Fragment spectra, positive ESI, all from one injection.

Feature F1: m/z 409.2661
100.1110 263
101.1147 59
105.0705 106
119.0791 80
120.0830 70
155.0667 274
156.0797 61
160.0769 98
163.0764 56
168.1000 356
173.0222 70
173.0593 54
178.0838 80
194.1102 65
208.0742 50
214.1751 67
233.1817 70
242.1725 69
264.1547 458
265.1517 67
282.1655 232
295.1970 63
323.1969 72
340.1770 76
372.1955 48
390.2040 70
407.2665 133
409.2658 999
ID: Fragments with one fitting formula: 156.0797 C11H10N+, 100.1110 C6H14N+. It comes off at 3.5 min.

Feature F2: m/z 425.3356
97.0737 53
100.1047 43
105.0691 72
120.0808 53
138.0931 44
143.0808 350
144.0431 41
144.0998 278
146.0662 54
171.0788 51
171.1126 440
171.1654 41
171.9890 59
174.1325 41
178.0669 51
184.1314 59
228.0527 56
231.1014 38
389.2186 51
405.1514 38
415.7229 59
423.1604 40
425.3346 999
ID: Fragments with one fitting formula: 143.0808 C6H11N2O2+, 120.0808 C8H10N+, 105.0691 C8H9+. It comes off at 3.9 min.

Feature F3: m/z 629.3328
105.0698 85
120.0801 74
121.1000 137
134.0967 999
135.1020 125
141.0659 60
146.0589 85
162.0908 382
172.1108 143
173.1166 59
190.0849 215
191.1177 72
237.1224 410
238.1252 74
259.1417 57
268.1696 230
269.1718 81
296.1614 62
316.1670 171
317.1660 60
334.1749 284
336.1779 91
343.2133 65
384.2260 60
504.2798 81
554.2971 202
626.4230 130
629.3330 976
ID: Fragments with one fitting formula: 172.1108 C12H14N+, 134.0967 C9H12N+, 121.1000 C9H13+, 120.0801 C8H10N+, 105.0698 C8H9+. It comes off at 4.4 min.

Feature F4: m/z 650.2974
186.1618 43
268.1738 54
352.1990 65
433.2041 76
467.1763 50 C29H27N2O2S+
522.2281 83
594.2954 43 C31H45N3NaO5S+ (loss of CN2O)
650.2983 999 precursor
ID: Tentatively Ulongamide A, CCCC1NC(=O)c2csc(n2)C(C)NC(=O)C(C(C)C)N(C)C(=O)C(Cc2ccccc2)N(C)C(=O)C(C)OC(=O)C1C or a related isomer (C32H45N5O6S, [M+Na]+). Another ion of the same compound would help confirm this. It comes off at 4.8 min.

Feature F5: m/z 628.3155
111.0799 83 C7H11O+
112.0812 44
134.0949 112
138.0034 40
172.1184 64 C6H14N5O+
183.0597 42 C4H11N2O6+
184.1012 52
206.1172 129 C12H16NO2+
209.0725 98
216.1009 999 C13H14NO2+
217.1047 136
218.1125 41 C8H16N3O4+
226.0988 132 C15H14O2+•
234.1111 54 C13H16NO3+
244.1337 178 C15H18NO2+
282.1270 69
328.1478 77
333.2220 41
413.1792 70 C21H25N4O5+
413.2199 259
414.2231 112
415.2260 88
417.1574 55 C20H25N4O4S+
503.2204 43 C26H35N2O6S+
544.2537 142
545.2606 132
560.2493 44 C27H38N5O6S+ (loss of C5H8)
628.3126 310 precursor
ID: Tentatively Ulongamide A, CCCC1NC(=O)c2csc(n2)C(C)NC(=O)C(C(C)C)N(C)C(=O)C(Cc2ccccc2)N(C)C(=O)C(C)OC(=O)C1C or a related isomer (C32H45N5O6S, [M+H]+). It comes off at 4.8 min.
Chance of each structure for C32H45N5O6S [M+H]+: Ulongamide A, CCCC1NC(=O)c2csc(n2)C(C)NC(=O)C(C(C)C)N(C)C(=O)C(Cc2ccccc2)N(C)C(=O)C(C)OC(=O)C1C 35%; CCCC1NC(=O)c2cnc(s2)C(C)NC(=O)C(C(C)C)N(C)C(=O)C(Cc2ccccc2)N(C)C(=O)C(C)OC(=O)C1C 13%; guineamide B, CC1NC(=O)C(Cc2ccccc2)N(C)C(=O)C(C(C)C)N(C)C(=O)C(C(C)C)OC(=O)C(C)C(C)NC(=O)c2csc1n2 3%; other 49%

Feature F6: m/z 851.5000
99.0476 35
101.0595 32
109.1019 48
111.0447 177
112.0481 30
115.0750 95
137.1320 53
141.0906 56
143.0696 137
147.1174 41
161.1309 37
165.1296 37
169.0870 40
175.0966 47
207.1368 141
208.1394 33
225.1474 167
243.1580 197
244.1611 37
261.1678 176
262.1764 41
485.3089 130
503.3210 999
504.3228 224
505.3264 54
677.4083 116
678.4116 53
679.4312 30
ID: Fragments with one fitting formula: 141.0906 C8H13O2+, 137.1320 C10H17+, 115.0750 C6H11O2+. It comes off at 5.2 min.

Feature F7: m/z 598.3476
121.0987 29
132.0794 24
134.0958 149 C9H12N+
135.0981 36
200.1450 29
220.1687 43 C14H22NO+
229.1075 54 C11H17O5+
244.1328 999 C15H18NO2+
245.1346 242
262.1417 22
266.1720 21
355.2220 159 C18H31N2O5+
356.2251 46
475.3208 23
509.2988 27
598.3488 45 precursor
ID: Likely formula C33H47N3O7 ([M+H]+, ion C33H48N3O7+). Likely class: Peptidomimetics. It comes off at 5.3 min.
Chance of each structure for C33H47N3O7 [M+H]+: Yanucamide A, C#CCCCC1OC(=O)CCNC(=O)C(Cc2ccccc2)N(C)C(=O)C(C(C)C)OC(=O)C(C(C)C)NC(=O)C1(C)C 50%; other 50%

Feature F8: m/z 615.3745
119.0901 36
132.0780 51
134.0953 219 C9H12N+
135.1033 59
169.1038 44
220.1670 85
221.1797 24
224.1714 50
229.1013 39
238.1760 29
244.0714 38
244.1316 999 C15H18NO2+
245.1353 187
246.1072 36
248.1700 45
266.1715 26
268.0744 26
355.1598 86 C15H23N4O6+
355.2205 399 C18H31N2O5+
356.2254 109
371.1295 38
389.1347 63 C19H21N2O7+
482.2224 26
509.3002 34
581.8226 29
598.3459 138 C33H48N3O7+ (loss of NH3)
599.3466 62
600.3544 46
ID: Likely Yanucamide A, C#CCCCC1OC(=O)CCNC(=O)C(Cc2ccccc2)N(C)C(=O)C(C(C)C)OC(=O)C(C(C)C)NC(=O)C1(C)C (C33H47N3O7, [M+NH4]+). It comes off at 5.4 min.
Chance of each structure for C33H47N3O7 [M+NH4]+: Yanucamide A, C#CCCCC1OC(=O)CCNC(=O)C(Cc2ccccc2)N(C)C(=O)C(C(C)C)OC(=O)C(C(C)C)NC(=O)C1(C)C 70%; other 30%

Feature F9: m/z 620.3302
134.0964 44 C9H12N+
184.0421 29
189.0918 27
216.1347 17
242.0769 18
244.1330 57 C15H18NO2+
245.1331 28
251.1400 19 C16H20NaO+
261.1060 17
265.1243 15
266.1144 59 C15H17NNaO2+
267.1143 15
273.1175 29
284.1475 15 C14H22NO5+
288.1545 89 C12H22N3O5+
289.1584 34
355.1613 221 C18H24N2NaO4+
356.1660 84
360.1711 16
373.1793 24 C25H25O3+
388.2068 19
389.2135 15
441.1949 24
482.2231 25 C24H33N3NaO6+
498.2142 29
521.2565 20
618.3527 21
620.3289 999 precursor
ID: Likely Yanucamide A, C#CCCCC1OC(=O)CCNC(=O)C(Cc2ccccc2)N(C)C(=O)C(C(C)C)OC(=O)C(C(C)C)NC(=O)C1(C)C (C33H47N3O7, [M+Na]+). It comes off at 5.4 min.
Chance of each structure for C33H47N3O7 [M+Na]+: Yanucamide A, C#CCCCC1OC(=O)CCNC(=O)C(Cc2ccccc2)N(C)C(=O)C(C(C)C)OC(=O)C(C(C)C)NC(=O)C1(C)C 72%; other 28%

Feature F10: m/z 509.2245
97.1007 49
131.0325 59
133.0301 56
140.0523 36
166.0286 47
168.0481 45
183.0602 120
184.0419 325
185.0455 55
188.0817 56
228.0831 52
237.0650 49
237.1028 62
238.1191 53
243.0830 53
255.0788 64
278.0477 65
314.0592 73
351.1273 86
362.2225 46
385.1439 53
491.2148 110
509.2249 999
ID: Mass differences fit H2O to 491.2148. Fragments with one fitting formula: 97.1007 C7H13+. It comes off at 5.6 min.

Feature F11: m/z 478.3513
107.0852 253 C8H11+
109.1005 126 C8H13+
117.0688 101 C9H9+
119.0842 234 C9H11+
121.1007 311 C9H13+
132.1029 186
133.1008 161 C10H13+
134.1048 118
135.0797 109 C9H11O+
147.1194 208
157.1002 156 C12H13+
159.1161 163 C12H15+
161.0921 144
161.1325 480 C12H17+
173.0956 105 C12H13O+
189.1618 315
200.1585 109
203.1413 105 C14H19O+
215.1780 101 C16H23+
217.1557 744
218.1612 189
297.2195 195
348.2528 999 C21H34NO3+
360.2490 107
428.3104 225
446.3215 103
460.3493 150
478.3582 107
ID: Ion formula probably C28H48NO5+. It comes off at 5.8 min.

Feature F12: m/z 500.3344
153.0891 32 C7H14NaO2+
153.1403 28
168.0341 29
257.1190 18
257.1516 153
258.1548 43
288.2037 23
289.1995 22 C15H29O5+
370.2339 113 C21H33NNaO3+
371.2376 40
387.2481 294 C22H36NaO4+
388.2522 63
400.2860 20
500.3350 999 precursor
ID: Ion formula probably C28H47NNaO5+. It comes off at 5.8 min.

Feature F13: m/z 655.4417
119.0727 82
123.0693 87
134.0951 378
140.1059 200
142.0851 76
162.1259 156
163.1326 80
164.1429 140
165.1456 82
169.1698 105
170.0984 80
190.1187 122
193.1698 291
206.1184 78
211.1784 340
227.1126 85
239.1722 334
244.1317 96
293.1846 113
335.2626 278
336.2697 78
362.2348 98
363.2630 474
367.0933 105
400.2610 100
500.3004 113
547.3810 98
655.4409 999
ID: Fragments with one fitting formula: 169.1698 C10H21N2+, 164.1429 C11H18N+, 163.1326 C8H19O3+, 134.0951 C9H12N+. It comes off at 5.9 min.

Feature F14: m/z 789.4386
183.0703 162
280.1870 65
283.1750 63 C12H27O7+
341.1497 85
361.2327 47 C20H34NaO4+
387.1486 42 C14H27O12+
389.1753 68
393.2014 63 C23H30NaO4+
401.0471 58
403.2555 112
429.2050 72 C28H29O4+
439.2006 40
501.1846 40
502.3379 47 C32H47NaO3+•
546.3336 230
617.3608 60 C33H54NaO9+
661.3952 58 C37H57O10+
676.1290 60
679.3823 50
759.4305 130 C40H64NaO12+ (loss of CH2O)
760.4280 90
761.4359 47
768.4813 63
787.4379 47
789.4411 999
ID: Ion formula probably C41H66NaO13+. It comes off at 5.9 min.

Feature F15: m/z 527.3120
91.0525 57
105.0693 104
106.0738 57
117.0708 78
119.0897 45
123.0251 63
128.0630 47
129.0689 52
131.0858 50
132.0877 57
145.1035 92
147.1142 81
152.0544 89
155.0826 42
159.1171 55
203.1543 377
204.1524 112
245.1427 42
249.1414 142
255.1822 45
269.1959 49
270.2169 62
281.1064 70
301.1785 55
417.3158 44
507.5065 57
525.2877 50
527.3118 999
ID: Fragments with one fitting formula: 159.1171 C12H15+, 131.0858 C10H11+, 129.0689 C10H9+, 105.0693 C8H9+. It comes off at 6.0 min.

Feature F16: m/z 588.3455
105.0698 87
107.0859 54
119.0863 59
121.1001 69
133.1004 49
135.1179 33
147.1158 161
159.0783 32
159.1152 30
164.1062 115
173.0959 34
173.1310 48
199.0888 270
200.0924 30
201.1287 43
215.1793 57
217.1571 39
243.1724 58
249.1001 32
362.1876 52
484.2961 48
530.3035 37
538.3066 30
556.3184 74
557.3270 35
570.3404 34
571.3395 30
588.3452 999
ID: Mass differences fit CH4O to 556.3184. Fragments with one fitting formula: 173.1310 C13H17+, 147.1158 C11H15+, 133.1004 C10H13+, 121.1001 C9H13+, 107.0859 C8H11+, 105.0698 C8H9+. It comes off at 6.0 min.

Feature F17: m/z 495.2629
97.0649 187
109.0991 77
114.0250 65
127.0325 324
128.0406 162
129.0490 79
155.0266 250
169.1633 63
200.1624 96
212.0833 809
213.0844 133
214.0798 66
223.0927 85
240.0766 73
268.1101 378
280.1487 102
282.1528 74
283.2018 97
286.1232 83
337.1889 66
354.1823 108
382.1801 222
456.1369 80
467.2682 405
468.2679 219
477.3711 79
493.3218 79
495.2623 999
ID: Mass differences fit CO to 467.2682. Fragments with one fitting formula: 97.0649 C6H9O+. It comes off at 6.1 min.

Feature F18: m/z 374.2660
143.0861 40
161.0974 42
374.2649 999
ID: Ion formula C21H37NNaO3+; adduct and structure open. Another ion of the same compound would help confirm this. It comes off at 6.8 min.

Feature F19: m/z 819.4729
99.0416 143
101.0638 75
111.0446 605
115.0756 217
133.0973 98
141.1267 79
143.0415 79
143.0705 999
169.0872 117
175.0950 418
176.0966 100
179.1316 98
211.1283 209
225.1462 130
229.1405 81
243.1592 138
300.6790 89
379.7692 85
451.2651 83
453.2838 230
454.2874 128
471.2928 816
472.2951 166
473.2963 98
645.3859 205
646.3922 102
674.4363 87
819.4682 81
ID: Fragments with one fitting formula: 143.0705 C7H11O3+, 115.0756 C6H11O2+. It comes off at 6.9 min.

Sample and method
Species: Alcyonacea (coral)
Acquired on: maXis 4G
Preparation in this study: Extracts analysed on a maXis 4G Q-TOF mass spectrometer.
Sample metadata: material: coral extract; method: maXis 4G, LC-MS/MS
Project: SIO coral
Accession: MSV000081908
